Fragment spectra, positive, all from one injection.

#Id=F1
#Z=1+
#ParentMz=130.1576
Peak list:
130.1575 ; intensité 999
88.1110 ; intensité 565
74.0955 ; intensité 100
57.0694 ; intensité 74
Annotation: Neutral losses: C3H6 to 88.1110, C4H8 to 74.0955. Low-mass fragments fit 57.0694 C4H9+. No confident formula. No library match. Eluted at 7.7 min.

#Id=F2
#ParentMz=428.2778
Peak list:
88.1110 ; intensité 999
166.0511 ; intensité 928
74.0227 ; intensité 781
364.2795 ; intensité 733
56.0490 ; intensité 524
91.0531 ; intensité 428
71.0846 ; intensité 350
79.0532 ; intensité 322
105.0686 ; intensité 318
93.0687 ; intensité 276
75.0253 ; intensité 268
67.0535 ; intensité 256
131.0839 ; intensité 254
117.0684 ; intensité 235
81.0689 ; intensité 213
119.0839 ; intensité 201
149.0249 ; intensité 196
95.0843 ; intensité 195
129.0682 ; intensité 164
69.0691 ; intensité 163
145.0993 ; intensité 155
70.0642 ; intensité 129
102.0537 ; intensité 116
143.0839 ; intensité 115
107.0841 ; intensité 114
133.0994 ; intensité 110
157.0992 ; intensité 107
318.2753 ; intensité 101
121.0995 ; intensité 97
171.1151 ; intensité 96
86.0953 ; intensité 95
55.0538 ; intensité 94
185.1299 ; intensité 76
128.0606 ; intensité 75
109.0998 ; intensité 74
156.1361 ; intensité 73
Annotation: Low-mass fragments fit 56.0490 C3H6N+, 55.0538 C4H7+. No confident formula. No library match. Eluted at 7.5 min.

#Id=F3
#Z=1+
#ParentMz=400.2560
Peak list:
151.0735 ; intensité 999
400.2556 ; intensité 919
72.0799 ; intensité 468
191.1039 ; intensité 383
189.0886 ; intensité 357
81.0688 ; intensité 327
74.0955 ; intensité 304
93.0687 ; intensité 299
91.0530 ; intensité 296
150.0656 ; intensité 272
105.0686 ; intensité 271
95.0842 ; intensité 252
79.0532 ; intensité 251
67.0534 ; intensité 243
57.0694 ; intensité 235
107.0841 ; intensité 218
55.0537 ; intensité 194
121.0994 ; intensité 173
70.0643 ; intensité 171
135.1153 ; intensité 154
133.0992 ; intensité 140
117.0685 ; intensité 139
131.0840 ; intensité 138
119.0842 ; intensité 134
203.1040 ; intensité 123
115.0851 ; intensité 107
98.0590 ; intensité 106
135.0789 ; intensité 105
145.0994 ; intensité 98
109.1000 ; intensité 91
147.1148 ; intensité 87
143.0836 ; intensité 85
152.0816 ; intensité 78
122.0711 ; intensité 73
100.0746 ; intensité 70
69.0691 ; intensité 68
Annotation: Low-mass fragments fit 152.0816 C7H10N3O+, 150.0656 C7H8N3O+, 122.0711 C6H8N3+, 57.0694 C4H9+, 55.0537 C4H7+. No confident formula. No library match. Eluted at 7.6 min.

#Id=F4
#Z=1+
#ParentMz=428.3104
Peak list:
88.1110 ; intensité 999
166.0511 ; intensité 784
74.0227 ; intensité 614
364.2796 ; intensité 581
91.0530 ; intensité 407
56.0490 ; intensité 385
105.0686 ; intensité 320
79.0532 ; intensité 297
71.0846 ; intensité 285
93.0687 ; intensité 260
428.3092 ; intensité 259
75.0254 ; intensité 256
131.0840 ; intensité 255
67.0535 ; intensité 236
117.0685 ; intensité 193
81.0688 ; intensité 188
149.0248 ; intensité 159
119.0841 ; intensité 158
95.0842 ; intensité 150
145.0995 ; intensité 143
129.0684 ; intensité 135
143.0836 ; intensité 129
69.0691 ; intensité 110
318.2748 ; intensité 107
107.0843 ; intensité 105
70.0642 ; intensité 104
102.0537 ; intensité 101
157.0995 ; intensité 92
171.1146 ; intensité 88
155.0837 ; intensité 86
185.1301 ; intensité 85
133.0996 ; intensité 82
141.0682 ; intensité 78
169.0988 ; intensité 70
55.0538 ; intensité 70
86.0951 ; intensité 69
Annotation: Low-mass fragments fit 56.0490 C3H6N+, 55.0538 C4H7+. No confident formula. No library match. Eluted at 7.5 min.

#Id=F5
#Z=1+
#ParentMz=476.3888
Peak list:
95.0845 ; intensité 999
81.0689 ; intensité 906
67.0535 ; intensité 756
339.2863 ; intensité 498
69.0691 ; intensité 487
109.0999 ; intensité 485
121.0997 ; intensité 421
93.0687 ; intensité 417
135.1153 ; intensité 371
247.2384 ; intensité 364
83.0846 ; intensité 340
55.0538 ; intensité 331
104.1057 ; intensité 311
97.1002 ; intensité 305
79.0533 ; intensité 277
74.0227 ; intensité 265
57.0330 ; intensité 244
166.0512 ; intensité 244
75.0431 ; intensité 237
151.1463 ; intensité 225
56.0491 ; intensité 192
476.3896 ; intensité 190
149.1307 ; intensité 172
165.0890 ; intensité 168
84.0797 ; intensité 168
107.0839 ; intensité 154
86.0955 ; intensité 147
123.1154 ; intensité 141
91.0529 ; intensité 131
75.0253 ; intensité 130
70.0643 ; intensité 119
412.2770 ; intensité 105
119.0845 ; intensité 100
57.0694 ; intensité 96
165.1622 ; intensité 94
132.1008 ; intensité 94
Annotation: Low-mass fragments fit 57.0694 C4H9+, 57.0330 C3H5O+, 56.0491 C3H6N+, 55.0538 C4H7+. No confident formula. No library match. Eluted at 7.7 min.

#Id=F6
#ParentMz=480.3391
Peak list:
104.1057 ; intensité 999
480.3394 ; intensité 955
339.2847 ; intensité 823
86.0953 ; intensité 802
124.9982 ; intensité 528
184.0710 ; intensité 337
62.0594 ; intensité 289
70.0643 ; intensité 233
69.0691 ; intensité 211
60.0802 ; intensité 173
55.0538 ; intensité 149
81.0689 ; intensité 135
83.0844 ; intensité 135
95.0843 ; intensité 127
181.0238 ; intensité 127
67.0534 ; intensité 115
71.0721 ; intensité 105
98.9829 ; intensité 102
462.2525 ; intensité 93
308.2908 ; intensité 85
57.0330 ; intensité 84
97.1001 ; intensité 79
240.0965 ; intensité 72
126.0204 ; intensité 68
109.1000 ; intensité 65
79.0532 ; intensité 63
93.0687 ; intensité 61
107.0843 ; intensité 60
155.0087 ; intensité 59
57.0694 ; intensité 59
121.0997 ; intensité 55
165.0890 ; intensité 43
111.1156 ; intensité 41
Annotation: Low-mass fragments fit 62.0594 C2H8NO+, 60.0802 C3H10N+, 57.0694 C4H9+, 57.0330 C3H5O+, 55.0538 C4H7+. No confident formula. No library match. Eluted at 7.6 min.

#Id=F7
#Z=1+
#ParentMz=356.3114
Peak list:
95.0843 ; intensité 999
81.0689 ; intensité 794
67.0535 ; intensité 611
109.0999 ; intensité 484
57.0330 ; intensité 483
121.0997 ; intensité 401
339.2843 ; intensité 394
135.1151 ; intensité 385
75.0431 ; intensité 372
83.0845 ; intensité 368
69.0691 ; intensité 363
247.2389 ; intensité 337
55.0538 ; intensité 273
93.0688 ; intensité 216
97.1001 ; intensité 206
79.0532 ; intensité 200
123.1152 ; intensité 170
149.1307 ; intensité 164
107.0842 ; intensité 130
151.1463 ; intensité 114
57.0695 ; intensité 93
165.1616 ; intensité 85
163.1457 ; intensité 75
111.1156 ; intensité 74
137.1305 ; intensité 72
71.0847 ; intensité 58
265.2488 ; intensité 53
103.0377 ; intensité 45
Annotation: Neutral losses: NH3 to 339.2843. Low-mass fragments fit 57.0695 C4H9+, 57.0330 C3H5O+, 55.0538 C4H7+. No confident formula. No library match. Eluted at 7.7 min.

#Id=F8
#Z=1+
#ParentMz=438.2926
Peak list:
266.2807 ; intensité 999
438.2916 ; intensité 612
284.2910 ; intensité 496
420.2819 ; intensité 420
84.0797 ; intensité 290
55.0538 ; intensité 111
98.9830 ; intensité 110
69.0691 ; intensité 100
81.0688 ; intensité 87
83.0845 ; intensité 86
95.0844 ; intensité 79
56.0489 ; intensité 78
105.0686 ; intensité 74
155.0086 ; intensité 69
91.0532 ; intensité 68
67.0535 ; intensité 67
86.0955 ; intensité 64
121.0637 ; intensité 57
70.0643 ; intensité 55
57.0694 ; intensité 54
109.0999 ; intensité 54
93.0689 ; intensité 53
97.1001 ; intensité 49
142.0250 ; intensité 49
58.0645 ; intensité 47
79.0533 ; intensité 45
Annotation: Neutral losses: H2O to 420.2819. Low-mass fragments fit 67.0535 C5H7+, 57.0694 C4H9+, 56.0489 C3H6N+, 55.0538 C4H7+. No confident formula. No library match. Eluted at 7.6 min.

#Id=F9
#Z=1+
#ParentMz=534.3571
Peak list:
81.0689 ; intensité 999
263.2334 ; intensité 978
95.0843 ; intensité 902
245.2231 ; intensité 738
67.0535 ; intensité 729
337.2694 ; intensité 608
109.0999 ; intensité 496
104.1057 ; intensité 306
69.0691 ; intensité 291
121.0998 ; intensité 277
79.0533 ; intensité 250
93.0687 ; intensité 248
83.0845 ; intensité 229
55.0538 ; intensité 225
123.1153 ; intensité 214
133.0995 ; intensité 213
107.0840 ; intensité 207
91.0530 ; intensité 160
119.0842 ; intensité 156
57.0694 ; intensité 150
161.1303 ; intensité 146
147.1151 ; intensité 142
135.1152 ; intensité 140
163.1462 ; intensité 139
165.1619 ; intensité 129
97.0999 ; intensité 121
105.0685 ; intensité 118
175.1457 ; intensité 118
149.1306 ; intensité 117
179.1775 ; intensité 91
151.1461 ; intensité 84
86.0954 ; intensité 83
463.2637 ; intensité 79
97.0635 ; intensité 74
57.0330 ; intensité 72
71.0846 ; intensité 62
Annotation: Best ion formula, uncertain: C27H53NO7P+. This spectrum alone may not be enough to confirm it. Eluted at 7.6 min.

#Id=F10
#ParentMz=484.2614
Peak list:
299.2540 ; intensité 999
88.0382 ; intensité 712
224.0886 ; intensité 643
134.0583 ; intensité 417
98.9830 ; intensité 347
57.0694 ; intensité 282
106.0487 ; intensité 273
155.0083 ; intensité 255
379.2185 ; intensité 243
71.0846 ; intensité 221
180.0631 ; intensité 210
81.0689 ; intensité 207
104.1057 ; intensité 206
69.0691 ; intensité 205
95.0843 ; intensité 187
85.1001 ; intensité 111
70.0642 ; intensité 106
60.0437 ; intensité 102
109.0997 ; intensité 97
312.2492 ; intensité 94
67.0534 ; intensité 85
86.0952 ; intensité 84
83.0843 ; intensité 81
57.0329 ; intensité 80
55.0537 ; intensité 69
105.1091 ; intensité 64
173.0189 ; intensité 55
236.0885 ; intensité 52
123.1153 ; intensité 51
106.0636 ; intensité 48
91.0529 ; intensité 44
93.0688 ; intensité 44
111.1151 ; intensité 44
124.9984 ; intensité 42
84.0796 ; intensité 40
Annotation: Low-mass fragments fit 60.0437 C2H6NO+, 57.0694 C4H9+, 57.0329 C3H5O+, 55.0537 C4H7+. No confident formula. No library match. Eluted at 7.6 min.

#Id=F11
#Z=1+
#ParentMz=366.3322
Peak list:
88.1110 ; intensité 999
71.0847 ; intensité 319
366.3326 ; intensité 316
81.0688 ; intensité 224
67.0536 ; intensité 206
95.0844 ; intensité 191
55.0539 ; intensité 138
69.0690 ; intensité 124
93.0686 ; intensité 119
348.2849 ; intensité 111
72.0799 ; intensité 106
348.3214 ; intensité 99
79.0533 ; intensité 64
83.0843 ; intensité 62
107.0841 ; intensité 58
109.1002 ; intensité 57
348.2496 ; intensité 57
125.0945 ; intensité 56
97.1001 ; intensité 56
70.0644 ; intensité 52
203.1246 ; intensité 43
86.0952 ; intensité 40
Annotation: Low-mass fragments fit 67.0536 C5H7+, 55.0539 C4H7+. No confident formula. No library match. Eluted at 7.6 min.

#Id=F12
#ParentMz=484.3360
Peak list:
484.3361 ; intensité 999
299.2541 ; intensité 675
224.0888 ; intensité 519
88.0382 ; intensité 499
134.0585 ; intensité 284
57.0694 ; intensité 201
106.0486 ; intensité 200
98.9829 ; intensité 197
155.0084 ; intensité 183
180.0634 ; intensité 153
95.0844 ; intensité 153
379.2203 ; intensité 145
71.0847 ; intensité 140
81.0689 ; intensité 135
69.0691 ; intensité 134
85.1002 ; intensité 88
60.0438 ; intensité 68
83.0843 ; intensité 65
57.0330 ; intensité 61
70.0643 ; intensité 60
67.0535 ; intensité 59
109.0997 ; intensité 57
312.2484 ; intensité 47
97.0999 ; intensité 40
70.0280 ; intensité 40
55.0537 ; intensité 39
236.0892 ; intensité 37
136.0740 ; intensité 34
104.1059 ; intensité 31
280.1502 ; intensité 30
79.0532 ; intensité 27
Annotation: Low-mass fragments fit 60.0438 C2H6NO+, 57.0694 C4H9+, 57.0330 C3H5O+, 55.0537 C4H7+. No confident formula. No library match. Eluted at 7.6 min.

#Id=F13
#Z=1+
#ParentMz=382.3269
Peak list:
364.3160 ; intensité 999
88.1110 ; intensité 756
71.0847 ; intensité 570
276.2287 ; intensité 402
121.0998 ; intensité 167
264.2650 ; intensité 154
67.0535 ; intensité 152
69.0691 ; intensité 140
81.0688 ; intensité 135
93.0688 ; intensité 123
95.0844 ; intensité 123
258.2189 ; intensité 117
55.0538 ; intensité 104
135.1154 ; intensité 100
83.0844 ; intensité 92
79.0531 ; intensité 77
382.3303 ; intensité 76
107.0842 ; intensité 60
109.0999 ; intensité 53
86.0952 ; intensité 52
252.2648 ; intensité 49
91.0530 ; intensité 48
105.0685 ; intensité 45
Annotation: Neutral losses: H2O to 364.3160. Low-mass fragments fit 55.0538 C4H7+. No confident formula. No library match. Eluted at 7.6 min.

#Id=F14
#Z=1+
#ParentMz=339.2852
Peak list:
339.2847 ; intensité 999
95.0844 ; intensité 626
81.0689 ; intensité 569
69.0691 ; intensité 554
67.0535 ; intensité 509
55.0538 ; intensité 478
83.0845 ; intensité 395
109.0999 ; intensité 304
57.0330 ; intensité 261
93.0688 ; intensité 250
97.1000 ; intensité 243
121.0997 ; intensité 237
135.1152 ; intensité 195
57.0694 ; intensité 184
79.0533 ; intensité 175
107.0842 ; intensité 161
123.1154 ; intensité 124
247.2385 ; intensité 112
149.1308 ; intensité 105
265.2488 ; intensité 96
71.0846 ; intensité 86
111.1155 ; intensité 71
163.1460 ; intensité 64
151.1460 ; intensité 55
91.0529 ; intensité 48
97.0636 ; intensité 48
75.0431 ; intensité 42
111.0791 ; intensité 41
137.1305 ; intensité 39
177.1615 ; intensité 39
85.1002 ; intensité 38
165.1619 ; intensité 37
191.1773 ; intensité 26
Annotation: Low-mass fragments fit 57.0694 C4H9+, 57.0330 C3H5O+, 55.0538 C4H7+. No confident formula. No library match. Eluted at 7.6 min.

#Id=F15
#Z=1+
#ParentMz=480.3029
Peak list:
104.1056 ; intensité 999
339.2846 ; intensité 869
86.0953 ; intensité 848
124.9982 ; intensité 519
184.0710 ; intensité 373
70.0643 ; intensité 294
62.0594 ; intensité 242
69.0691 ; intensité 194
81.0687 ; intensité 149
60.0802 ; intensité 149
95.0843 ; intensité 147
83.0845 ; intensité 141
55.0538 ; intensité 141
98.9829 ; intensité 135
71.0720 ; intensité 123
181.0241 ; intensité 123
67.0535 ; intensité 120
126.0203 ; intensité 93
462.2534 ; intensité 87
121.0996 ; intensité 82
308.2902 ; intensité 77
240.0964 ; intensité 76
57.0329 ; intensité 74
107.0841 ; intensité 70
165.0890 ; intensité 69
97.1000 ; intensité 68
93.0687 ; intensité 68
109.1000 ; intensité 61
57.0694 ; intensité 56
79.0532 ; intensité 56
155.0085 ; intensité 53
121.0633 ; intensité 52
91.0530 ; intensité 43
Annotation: Neutral losses: C2H8NO4P to 339.2846. Low-mass fragments fit 67.0535 C5H7+, 62.0594 C2H8NO+, 60.0802 C3H10N+, 57.0694 C4H9+, 57.0329 C3H5O+, 55.0538 C4H7+. No confident formula. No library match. Eluted at 7.6 min.

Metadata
Organism or sample type: Mus musculus
Mass spectrometer: Q Exactive
Material: feces
Method: Q Exactive
Strain: C57BL/6J
Title: Hyperglycemic Gut Antibiotic Resilience
